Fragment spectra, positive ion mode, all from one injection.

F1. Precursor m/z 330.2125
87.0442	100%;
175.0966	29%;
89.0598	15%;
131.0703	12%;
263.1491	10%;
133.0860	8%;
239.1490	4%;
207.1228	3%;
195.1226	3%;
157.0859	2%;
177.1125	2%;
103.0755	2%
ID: C13H32NO8+; most likely C13H28O8 as [M+NH4]+. No structure assigned. Likely class: Organooxygen compounds. tR 3.1 min.
Peak assignments: 87.0442 = C4H7O2+; 89.0598 = C4H9O2+; 131.0703 = C6H11O3+; 133.0860 = C6H13O3+; 175.0966 = C8H15O4+; 239.1490 = C10H23O6+; 263.1491 = C12H23O6+
Possible structures for C13H28O8 [M+NH4]+ (probability): 0.06 OCCOCCOCCOCCOCCOCC(O)CO; 0.05 COC(O)COCCOCCOCCOCCOCCO; 0.89 other

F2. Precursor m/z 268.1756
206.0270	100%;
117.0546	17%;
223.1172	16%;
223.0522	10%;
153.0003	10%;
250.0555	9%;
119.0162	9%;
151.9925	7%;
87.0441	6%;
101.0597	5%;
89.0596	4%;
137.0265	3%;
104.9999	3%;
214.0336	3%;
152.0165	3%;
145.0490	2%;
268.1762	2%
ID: Composition C11H26NO6+; not identified further. A better scan would help confirm this. Some main peaks are unassigned, so the spectrum may be mixed. tR 2.8 min.

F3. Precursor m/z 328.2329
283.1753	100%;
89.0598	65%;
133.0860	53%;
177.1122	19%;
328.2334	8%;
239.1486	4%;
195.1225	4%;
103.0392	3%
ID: Tentatively CCOCCOCCOCCOCCOCCOCCO (C14H30O7, [M+NH4]+). Likely class: Organooxygen compounds. tR 2.9 min.
Peak assignments: 89.0598 = C4H9O2+; 133.0860 = C6H13O3+; 177.1122 = C8H17O4+; 239.1486 = C10H23O6+; 283.1753 = C12H27O7+; 328.2334 = C14H34NO7+ (precursor)
Possible structures for C14H30O7 [M+NH4]+ (probability): 0.63 CCOCCOCCOCCOCCOCCOCCO; 0.37 other

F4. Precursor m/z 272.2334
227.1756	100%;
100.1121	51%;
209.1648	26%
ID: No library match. Formula candidates: C14H30N3O2+ 0.79. The first would be C14H29N3O2 as [M+H]+. If C14H30N3O2+: peaks explained: 227.1756 C12H23N2O2+, 209.1648 C12H21N2O+, 100.1121 C6H14N+. Mass differences fit C2H7N to 227.1756. tR 2.9 min.

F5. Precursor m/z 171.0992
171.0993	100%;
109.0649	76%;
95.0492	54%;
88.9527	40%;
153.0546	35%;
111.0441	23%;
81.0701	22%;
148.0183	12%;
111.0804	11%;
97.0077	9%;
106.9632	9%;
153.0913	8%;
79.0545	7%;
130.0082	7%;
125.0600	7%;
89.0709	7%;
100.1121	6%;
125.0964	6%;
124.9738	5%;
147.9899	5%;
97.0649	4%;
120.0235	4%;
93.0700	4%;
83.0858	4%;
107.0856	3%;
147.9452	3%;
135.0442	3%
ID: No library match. Formula: undetermined. Low-mass fragments fit 125.0600 C7H9O2+, 111.0441 C6H7O2+, 97.0649 C6H9O+, 95.0492 C6H7O+. tR 3.2 min.

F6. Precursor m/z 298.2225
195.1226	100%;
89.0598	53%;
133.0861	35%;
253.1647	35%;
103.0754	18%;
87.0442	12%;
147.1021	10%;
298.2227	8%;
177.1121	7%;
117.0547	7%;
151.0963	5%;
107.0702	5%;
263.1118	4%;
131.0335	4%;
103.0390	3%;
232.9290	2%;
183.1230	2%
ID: Ion formula probably C13H32NO6+. tR 3.3 min.
Peak assignments: 87.0442 = C4H7O2+; 89.0598 = C4H9O2+; 103.0754 = C5H11O2+; 107.0702 = C4H11O3+; 117.0547 = C5H9O3+; 133.0861 = C6H13O3+; 147.1021 = C7H15O3+; 151.0963 = C6H15O4+; 195.1226 = C8H19O5+; 253.1647 = C11H25O6+; 298.2227 = C13H32NO6+ (precursor)

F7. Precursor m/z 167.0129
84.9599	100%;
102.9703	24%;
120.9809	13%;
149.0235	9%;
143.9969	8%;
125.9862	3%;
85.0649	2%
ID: Likely inorganic or metal-containing ion. tR 3.3 min.

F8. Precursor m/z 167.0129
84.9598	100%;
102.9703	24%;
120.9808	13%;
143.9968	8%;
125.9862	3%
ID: Likely inorganic or metal-containing ion. tR 2.6 min.

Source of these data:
Instrument: Q Exactive
Run type: blank
Data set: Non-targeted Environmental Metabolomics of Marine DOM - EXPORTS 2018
